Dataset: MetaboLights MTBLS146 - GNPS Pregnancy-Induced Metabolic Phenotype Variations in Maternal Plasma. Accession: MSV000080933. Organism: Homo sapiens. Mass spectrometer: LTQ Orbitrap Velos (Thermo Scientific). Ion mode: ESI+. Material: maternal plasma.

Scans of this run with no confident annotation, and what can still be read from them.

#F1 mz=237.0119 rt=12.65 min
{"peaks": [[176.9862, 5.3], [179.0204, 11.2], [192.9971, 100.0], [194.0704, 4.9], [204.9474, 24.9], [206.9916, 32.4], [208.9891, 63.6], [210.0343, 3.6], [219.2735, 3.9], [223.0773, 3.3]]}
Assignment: Reads as inorganic or metal-containing ion. A better scan would help confirm this.

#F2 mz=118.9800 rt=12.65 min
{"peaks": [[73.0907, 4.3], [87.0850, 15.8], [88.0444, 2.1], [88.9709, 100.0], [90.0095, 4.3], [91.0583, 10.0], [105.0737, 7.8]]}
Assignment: Reads as inorganic or metal-containing ion. A better scan would help confirm this.

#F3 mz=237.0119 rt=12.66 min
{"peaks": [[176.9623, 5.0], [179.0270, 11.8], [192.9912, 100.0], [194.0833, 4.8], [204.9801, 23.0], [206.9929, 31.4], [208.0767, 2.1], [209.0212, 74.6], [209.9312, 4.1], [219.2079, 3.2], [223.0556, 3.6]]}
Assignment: Reads as inorganic or metal-containing ion. A better scan would help confirm this.

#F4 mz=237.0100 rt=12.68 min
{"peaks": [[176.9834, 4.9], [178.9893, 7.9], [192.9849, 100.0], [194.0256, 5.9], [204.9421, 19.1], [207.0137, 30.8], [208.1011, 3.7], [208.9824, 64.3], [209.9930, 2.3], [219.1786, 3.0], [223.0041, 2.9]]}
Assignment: Reads as inorganic or metal-containing ion.

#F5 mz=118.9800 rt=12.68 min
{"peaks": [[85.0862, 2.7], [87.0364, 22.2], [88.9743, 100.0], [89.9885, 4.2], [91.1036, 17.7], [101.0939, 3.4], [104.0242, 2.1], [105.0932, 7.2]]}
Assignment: Reads as inorganic or metal-containing ion. A better scan would help confirm this.

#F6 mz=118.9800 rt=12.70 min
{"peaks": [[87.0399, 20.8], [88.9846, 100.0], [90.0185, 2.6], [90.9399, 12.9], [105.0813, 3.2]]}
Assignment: Reads as inorganic or metal-containing ion. A better scan would help confirm this.

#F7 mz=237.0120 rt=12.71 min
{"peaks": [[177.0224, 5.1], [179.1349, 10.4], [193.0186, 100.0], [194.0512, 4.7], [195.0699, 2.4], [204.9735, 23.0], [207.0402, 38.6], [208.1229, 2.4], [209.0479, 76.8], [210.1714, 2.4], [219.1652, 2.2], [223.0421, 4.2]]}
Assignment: Reads as inorganic or metal-containing ion. A better scan would help confirm this.

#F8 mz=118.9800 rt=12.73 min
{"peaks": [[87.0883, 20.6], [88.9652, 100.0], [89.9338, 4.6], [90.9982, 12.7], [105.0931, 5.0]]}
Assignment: Reads as inorganic or metal-containing ion. A better scan would help confirm this.

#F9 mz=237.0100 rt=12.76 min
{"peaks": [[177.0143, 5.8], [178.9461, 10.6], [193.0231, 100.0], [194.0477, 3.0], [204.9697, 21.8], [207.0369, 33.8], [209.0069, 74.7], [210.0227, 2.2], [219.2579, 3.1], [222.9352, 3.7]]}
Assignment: Reads as inorganic or metal-containing ion. A better scan would help confirm this.

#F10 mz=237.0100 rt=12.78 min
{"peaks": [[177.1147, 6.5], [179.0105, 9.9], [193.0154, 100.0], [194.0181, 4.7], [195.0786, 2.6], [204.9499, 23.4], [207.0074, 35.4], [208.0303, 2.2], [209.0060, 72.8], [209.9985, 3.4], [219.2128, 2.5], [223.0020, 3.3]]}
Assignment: Reads as inorganic or metal-containing ion. A better scan would help confirm this.

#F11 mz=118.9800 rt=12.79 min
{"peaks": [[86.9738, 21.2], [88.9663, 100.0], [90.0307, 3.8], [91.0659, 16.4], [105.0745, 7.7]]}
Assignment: Reads as inorganic or metal-containing ion.

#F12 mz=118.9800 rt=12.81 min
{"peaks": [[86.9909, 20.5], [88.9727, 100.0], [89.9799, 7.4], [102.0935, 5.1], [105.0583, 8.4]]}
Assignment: Reads as inorganic or metal-containing ion. A better scan would help confirm this.

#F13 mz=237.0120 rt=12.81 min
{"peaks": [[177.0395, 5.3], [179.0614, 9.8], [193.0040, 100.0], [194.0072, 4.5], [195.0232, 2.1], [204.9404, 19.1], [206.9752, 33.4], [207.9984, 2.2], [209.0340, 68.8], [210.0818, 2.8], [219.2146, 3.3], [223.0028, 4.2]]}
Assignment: Reads as inorganic or metal-containing ion. A better scan would help confirm this.

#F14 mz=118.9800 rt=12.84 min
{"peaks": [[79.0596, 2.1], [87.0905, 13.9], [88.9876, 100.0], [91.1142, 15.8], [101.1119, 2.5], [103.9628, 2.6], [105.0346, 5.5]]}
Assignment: Reads as inorganic or metal-containing ion. A better scan would help confirm this.

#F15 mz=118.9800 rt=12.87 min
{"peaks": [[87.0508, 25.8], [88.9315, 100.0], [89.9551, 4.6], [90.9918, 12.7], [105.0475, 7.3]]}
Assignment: Reads as inorganic or metal-containing ion. A better scan would help confirm this.

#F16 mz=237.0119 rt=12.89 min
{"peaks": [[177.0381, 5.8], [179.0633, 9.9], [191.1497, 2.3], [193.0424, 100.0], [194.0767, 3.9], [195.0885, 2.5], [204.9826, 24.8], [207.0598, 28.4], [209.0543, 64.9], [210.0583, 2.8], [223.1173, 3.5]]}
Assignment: Reads as inorganic or metal-containing ion. A better scan would help confirm this.

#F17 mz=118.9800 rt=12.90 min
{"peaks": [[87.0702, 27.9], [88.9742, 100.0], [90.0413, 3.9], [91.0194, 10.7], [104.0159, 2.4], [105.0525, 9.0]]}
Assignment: Reads as inorganic or metal-containing ion. A better scan would help confirm this.

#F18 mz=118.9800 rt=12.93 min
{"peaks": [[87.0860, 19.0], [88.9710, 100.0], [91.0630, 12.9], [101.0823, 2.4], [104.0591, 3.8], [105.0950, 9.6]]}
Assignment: Reads as inorganic or metal-containing ion. A better scan would help confirm this.

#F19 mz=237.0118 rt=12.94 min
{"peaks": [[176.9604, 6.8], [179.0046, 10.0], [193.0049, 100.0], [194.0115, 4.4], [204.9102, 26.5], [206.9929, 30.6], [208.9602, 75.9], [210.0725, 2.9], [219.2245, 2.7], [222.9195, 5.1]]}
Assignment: Reads as inorganic or metal-containing ion. A better scan would help confirm this.

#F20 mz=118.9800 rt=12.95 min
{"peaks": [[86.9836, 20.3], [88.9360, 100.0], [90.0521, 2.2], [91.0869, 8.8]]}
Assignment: Reads as inorganic or metal-containing ion. A better scan would help confirm this.

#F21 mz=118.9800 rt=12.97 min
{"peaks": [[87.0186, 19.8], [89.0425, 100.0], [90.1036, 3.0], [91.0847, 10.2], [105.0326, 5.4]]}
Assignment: Reads as inorganic or metal-containing ion. A better scan would help confirm this.

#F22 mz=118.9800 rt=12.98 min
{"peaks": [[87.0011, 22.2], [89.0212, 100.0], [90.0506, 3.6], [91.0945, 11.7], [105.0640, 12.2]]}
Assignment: Reads as inorganic or metal-containing ion. A better scan would help confirm this.

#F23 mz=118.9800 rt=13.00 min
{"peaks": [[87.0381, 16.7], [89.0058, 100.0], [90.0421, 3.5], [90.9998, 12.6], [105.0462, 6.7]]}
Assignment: Reads as inorganic or metal-containing ion. A better scan would help confirm this.

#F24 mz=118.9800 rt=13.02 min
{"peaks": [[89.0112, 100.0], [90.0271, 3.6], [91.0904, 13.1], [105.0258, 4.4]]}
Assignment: Reads as inorganic or metal-containing ion. A better scan would help confirm this.

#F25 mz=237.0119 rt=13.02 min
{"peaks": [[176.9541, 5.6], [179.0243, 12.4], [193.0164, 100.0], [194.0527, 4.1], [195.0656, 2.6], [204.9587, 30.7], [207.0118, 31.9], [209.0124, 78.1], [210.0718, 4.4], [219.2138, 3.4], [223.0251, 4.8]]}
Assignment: Reads as inorganic or metal-containing ion. A better scan would help confirm this.

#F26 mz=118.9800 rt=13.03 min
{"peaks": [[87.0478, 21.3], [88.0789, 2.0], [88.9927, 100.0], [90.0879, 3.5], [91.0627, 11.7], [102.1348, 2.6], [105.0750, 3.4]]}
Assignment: Reads as inorganic or metal-containing ion. A better scan would help confirm this.

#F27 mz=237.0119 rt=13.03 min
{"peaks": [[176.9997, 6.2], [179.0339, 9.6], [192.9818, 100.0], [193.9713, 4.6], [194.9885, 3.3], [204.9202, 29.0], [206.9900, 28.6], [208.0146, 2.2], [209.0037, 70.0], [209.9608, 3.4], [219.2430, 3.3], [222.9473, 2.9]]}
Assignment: Reads as inorganic or metal-containing ion.

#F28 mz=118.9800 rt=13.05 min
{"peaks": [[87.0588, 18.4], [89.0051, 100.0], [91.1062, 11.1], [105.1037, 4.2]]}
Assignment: Reads as inorganic or metal-containing ion. A better scan would help confirm this.

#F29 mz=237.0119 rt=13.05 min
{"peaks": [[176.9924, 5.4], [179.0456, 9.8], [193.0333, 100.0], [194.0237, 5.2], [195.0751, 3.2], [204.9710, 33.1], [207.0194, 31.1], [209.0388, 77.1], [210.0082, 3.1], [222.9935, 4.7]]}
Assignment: Reads as inorganic or metal-containing ion. A better scan would help confirm this.
